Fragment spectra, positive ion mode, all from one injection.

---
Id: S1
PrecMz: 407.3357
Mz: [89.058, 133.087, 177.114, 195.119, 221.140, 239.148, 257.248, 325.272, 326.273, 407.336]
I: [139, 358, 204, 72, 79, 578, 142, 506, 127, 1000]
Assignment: Tentatively Laureth-5, CCCCCCCCCCCCOCCOCCOCCOCCOCCO or a related isomer (C22H46O6, [M+H]+). Class: Organooxygen compounds. (p = 0.59). Observed at 6.7 min.
Chance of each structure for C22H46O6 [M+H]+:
  0.59 Laureth-5, CCCCCCCCCCCCOCCOCCOCCOCCOCCO
  0.04 CCCCCCCCCC(C)COCCOCCOCCOCCOCCO
  0.04 CCCCCCCCC(C)CCOCCOCCOCCOCCOCCO
  0.33 none of these
Peak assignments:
  407.336 = C22H47O6+ (precursor)
  325.272 = C20H37O3+
  257.248 = C16H33O2+
  239.148 = C10H23O6+

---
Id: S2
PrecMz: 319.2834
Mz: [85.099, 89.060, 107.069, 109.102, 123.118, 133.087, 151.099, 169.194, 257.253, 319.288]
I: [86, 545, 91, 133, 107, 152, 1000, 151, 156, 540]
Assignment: By mass alone: 169.194 C12H25+, 109.102 C8H13+, 89.060 C4H9O2+. No confident formula. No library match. Observed at 6.7 min.

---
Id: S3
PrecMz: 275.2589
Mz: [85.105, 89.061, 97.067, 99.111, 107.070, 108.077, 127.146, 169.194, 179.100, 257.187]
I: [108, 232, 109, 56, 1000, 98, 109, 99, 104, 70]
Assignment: C16H35O3+; most likely C16H34O3 as [M+H]+. No structure assigned. Class: Organooxygen compounds. This scan alone may not settle the call. (p = 0.83). Observed at 6.7 min.
Chance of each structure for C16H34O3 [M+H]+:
  0.37 2-(2-dodecoxyethoxy)ethanol, CCCCCCCCCCCCOCCOCCO
  0.63 none of these
Peak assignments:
  169.194 = C12H25+
  107.070 = C4H11O3+

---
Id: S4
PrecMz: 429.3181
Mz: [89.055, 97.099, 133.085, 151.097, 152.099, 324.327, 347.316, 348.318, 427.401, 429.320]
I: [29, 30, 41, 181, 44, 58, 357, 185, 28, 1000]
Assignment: C22H46NaO6+; most likely C22H46O6 as [M+Na]+. No structure assigned. Another ion of the same compound would help confirm this. (p = 0.87). Observed at 6.7 min.
Peak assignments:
  429.320 = C22H46NaO6+ (precursor)
  347.316 = C20H43O4+
  151.097 = C6H15O4+

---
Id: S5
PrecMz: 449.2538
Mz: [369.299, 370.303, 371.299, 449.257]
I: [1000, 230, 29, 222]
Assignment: Likely 2-[2-(2-tetradecoxyethoxy)ethoxy]ethyl hydrogen sulfate, CCCCCCCCCCCCCCOCCOCCOCCOS(=O)(=O)O or a close isomer (C20H42O7S, [M+Na]+). Class: Organic sulfuric acids and derivatives. (p = 0.79). Observed at 6.8 min.
Chance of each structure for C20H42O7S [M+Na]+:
  0.79 2-[2-(2-tetradecoxyethoxy)ethoxy]ethyl hydrogen sulfate, CCCCCCCCCCCCCCOCCOCCOCCOS(=O)(=O)O
  0.21 none of these
Peak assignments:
  449.257 = C20H42NaO7S+ (precursor)
  369.299 = C20H42NaO4+

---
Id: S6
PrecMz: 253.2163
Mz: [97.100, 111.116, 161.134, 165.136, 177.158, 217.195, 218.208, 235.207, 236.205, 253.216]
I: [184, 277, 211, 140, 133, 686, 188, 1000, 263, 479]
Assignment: C16H29O2+; most likely C16H28O2 as [M+H]+. No structure assigned. Class: Lactones. (p = 0.87). Observed at 6.8 min.
Chance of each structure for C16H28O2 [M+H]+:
  0.14 5-[3-(2,4-diethylcyclopentyl)propyl]oxolan-2-one, CCC1CC(CC)C(CCCC2CCC(=O)O2)C1
  0.05 13,14-dimethyl-11-methylidene-oxacyclotetradecan-2-one, C=C1CCCCCCCCC(=O)OC(C)C(C)C1
  0.81 none of these
Peak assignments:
  253.216 = C16H29O2+ (precursor)
  235.207 = C16H27O+
  217.195 = C16H25+
  111.116 = C8H15+

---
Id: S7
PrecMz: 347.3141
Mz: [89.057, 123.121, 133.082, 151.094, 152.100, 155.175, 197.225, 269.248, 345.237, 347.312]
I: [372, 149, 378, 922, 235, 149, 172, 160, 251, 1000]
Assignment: C20H43O4+; most likely C20H42O4 as [M+H]+. No structure assigned. Much of the strong signal is not assigned to this ion. Observed at 6.8 min.

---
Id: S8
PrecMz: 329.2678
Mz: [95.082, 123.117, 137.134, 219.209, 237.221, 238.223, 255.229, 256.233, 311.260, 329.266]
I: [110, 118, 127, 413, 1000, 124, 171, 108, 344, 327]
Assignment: Probably MG 16:1, C19H36O4, as [M+H]+. (p = 0.76). Observed at 6.8 min.
Peak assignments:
  329.266 = C19H37O4+ (precursor)
  311.260 = C19H35O3+
  237.221 = C16H29O+
  219.209 = C16H27+
  137.134 = C10H17+
  123.117 = C9H15+

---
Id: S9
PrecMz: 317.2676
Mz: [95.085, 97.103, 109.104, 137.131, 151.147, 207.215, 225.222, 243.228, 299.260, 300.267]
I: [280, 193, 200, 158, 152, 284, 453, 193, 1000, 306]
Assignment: A weak lead: MG 15:0, C18H36O4, [M+H]+. This scan alone may not settle the call. (p = 0.54). Observed at 6.8 min.
Peak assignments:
  299.260 = C18H35O3+
  225.222 = C15H29O+
  151.147 = C11H19+
  95.085 = C7H11+

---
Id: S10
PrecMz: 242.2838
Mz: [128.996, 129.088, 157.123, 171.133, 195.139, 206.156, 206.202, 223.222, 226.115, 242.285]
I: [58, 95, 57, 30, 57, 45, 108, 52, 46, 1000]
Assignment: Tentative composition C16H36N+. Observed at 6.8 min.

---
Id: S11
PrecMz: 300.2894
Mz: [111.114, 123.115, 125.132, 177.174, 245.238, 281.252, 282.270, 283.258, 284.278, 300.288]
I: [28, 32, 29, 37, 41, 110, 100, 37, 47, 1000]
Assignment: The ion is C18H38NO2+. Observed at 6.8 min.

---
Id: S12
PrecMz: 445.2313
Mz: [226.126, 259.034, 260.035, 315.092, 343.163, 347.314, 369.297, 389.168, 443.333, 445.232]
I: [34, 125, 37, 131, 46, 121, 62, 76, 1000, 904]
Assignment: Tentative composition C20H39NaO7P+. Another ion of the same compound would help confirm this. Observed at 6.8 min.

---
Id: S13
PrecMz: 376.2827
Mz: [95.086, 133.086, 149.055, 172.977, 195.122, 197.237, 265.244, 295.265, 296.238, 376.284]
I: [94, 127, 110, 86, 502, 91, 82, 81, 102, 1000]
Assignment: Tentative composition C23H38NO3+. This scan alone may not settle the call. Observed at 6.8 min.

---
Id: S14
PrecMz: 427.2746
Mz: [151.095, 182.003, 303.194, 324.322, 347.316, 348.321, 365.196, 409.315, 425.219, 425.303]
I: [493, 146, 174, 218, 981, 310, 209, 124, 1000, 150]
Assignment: Tentative composition C20H43O7S+. This scan alone may not settle the call. Much of the strong signal is not assigned to this ion. Observed at 6.8 min.

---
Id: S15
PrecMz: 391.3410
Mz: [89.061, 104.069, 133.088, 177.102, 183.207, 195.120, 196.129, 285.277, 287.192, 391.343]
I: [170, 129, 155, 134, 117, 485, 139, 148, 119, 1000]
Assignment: Tentative composition C22H47O5+. Observed at 6.8 min.

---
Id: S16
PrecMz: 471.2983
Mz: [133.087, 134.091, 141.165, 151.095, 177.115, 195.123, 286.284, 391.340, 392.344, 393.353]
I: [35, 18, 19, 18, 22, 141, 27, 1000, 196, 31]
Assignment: Likely CCCCCCCCCCCCCCOCCOCCOCCOCCOS(=O)(=O)O or a close isomer (C22H46O8S, [M+H]+). Class: Organic sulfuric acids and derivatives. (p = 0.71). Observed at 6.8 min.
Chance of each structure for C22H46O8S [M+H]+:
  0.71 CCCCCCCCCCCCCCOCCOCCOCCOCCOS(=O)(=O)O
  0.29 none of these
Peak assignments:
  391.340 = C22H47O5+
  195.123 = C8H19O5+

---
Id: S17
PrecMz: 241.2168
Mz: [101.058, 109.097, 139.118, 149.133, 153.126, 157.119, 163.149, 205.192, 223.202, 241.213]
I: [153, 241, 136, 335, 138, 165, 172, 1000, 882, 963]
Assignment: No confident formula. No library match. Observed at 6.9 min.

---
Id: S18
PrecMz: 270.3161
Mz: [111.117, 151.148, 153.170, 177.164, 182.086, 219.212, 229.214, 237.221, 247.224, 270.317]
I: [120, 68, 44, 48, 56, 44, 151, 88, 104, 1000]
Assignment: Tentative composition C18H40N+. This scan alone may not settle the call. Observed at 6.9 min.

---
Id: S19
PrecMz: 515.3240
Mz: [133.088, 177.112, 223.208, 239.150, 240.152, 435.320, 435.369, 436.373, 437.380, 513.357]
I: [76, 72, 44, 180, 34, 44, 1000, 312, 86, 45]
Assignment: C24H51O9S+; most likely C24H50O9S as [M+H]+. No structure assigned. This scan alone may not settle the call. (p = 0.70). Observed at 6.9 min.
Chance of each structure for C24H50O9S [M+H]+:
  0.24 CCCCCCCCCCCCCCOCCOCCOCCOCCOCCOS(=O)(=O)O
  0.76 none of these
Peak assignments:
  435.369 = C24H51O6+
  239.150 = C10H23O6+
  177.112 = C8H17O4+

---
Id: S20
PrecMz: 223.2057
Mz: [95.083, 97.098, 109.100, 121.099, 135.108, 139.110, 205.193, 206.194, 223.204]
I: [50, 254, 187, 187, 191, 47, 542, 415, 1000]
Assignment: The ion is C15H27O+. This scan alone may not settle the call. Observed at 6.9 min.

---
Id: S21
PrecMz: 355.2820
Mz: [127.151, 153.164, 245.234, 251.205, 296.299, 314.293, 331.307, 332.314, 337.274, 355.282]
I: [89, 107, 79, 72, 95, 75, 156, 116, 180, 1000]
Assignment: The ion is C21H39O4+. This scan alone may not settle the call. Observed at 7.0 min.

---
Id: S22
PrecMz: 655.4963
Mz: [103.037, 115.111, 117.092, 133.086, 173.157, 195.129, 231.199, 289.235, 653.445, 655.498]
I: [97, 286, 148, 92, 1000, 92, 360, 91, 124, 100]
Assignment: Tentative composition C34H71O11+. This scan alone may not settle the call. Much of the strong signal is not assigned to this ion. Observed at 7.0 min.

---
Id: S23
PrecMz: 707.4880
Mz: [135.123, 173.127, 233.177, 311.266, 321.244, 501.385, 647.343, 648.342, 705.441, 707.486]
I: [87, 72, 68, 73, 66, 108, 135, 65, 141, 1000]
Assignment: Tentative composition C35H72NaO12+. Another ion of the same compound would help confirm this. Observed at 7.0 min.

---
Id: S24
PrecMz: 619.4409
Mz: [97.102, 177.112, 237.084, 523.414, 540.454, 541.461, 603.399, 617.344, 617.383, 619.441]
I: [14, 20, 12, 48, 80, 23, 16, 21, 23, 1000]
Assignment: Tentative composition C31H64NaO10+. Another ion of the same compound would help confirm this. Observed at 7.0 min.

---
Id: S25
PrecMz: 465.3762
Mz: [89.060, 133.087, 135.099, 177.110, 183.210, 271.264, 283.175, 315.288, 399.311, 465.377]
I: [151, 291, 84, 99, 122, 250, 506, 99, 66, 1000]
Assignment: Tentative composition C25H53O7+. Class: Organooxygen compounds. (p = 0.60). Observed at 7.0 min.
Chance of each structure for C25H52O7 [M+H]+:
  0.29 CCCCCCCCCCCCCOCCOCCOCCOCCOCCOCCO
  0.71 none of these
Peak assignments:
  465.377 = C25H53O7+ (precursor)
  399.311 = C23H43O5+
  315.288 = C19H39O3+
  283.175 = C12H27O7+
  271.264 = C17H35O2+
  183.210 = C13H27+

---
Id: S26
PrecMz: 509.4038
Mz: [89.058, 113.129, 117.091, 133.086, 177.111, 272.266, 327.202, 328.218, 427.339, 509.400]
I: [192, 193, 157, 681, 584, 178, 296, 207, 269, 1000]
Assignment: Tentative composition C27H57O8+. Observed at 7.0 min.

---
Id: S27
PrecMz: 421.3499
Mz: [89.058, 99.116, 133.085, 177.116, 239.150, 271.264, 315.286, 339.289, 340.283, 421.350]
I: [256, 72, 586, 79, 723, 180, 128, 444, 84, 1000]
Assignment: C23H49O6+; most likely C23H48O6 as [M+H]+. No structure assigned. Class: Organooxygen compounds. (p = 0.89). Observed at 7.1 min.
Chance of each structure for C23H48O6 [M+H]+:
  0.38 2-[2-[2-[2-(2-tridecoxyethoxy)ethoxy]ethoxy]ethoxy]ethanol, CCCCCCCCCCCCCOCCOCCOCCOCCOCCO
  0.08 CCCCCCCOCCOCCOCCOCCOCCOCCCCCC
  0.07 CCCCCCCCOCCOCCOCCOCCOCCOCCCCC
  0.04 CCC(CCCCCCOCCOCCOCCOCCOCCO)CC(C)C
  0.43 none of these
Peak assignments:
  421.350 = C23H49O6+ (precursor)
  339.289 = C21H39O3+
  271.264 = C17H35O2+
  239.150 = C10H23O6+
  99.116 = C7H15+

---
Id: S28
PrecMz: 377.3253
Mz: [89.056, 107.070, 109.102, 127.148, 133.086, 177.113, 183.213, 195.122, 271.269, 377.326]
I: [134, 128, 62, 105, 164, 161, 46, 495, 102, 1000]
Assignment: Tentatively 2-[2-[2-(2-tridecoxyethoxy)ethoxy]ethoxy]ethanol, CCCCCCCCCCCCCOCCOCCOCCOCCO or a related isomer (C21H44O5, [M+H]+). Class: Organooxygen compounds. (p = 0.53). Observed at 7.1 min.
Chance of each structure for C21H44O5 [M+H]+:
  0.53 2-[2-[2-(2-tridecoxyethoxy)ethoxy]ethoxy]ethanol, CCCCCCCCCCCCCOCCOCCOCCOCCO
  0.04 2-[2-[2-[2-(11-methyldodecoxy)ethoxy]ethoxy]ethoxy]ethanol, CC(C)CCCCCCCCCCOCCOCCOCCOCCO
  0.43 none of these
Peak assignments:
  377.326 = C21H45O5+ (precursor)
  195.122 = C8H19O5+
  127.148 = C9H19+
  109.102 = C8H13+
  107.070 = C4H11O3+

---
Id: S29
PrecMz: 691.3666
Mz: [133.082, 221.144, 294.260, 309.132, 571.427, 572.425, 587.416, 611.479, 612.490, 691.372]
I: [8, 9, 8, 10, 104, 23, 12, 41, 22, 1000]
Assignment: Tentative composition C35H56NaO12+. This scan alone may not settle the call. Observed at 7.1 min.

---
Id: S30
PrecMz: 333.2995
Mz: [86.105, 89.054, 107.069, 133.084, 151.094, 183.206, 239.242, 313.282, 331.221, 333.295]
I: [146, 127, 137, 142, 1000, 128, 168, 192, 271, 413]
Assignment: Tentative composition C19H41O4+. Much of the strong signal is not assigned to this ion. Observed at 7.1 min.

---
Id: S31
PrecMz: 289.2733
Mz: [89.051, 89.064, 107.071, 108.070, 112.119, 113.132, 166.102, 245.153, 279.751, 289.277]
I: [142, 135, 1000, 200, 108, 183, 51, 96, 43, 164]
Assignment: C17H37O3+; most likely C17H36O3 as [M+H]+. No structure assigned. This scan alone may not settle the call. (p = 0.89). Observed at 7.1 min.
Chance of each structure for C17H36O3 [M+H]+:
  0.10 2-(2-tridecoxyethoxy)ethanol, CCCCCCCCCCCCCOCCOCCO
  0.90 none of these
Peak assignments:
  113.132 = C8H17+
  107.071 = C4H11O3+

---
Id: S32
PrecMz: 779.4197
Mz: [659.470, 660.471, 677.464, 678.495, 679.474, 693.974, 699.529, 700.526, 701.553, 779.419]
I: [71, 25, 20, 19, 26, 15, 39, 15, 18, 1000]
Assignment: No confident formula. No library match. Observed at 7.1 min.

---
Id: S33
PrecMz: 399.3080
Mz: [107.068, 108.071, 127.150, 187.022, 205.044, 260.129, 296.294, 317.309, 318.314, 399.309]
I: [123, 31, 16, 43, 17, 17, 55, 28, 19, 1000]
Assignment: The ion is C21H44NaO5+. Another ion of the same compound would help confirm this. Observed at 7.1 min.

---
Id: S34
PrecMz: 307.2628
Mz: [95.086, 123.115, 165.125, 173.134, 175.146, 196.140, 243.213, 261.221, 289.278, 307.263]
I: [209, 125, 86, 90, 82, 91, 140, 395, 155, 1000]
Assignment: Probably FA 18:3 ethyl ester, C20H34O2, as [M+H]+. Observed at 7.1 min.

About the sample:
Sample origin: Homo sapiens
Mass spectrometer: maXis
Preparation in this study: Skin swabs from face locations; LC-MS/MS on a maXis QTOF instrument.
Material: facial skin swab
Time: day 14, 24 hours after use
Treatment: Colgate facial cleanser
Title: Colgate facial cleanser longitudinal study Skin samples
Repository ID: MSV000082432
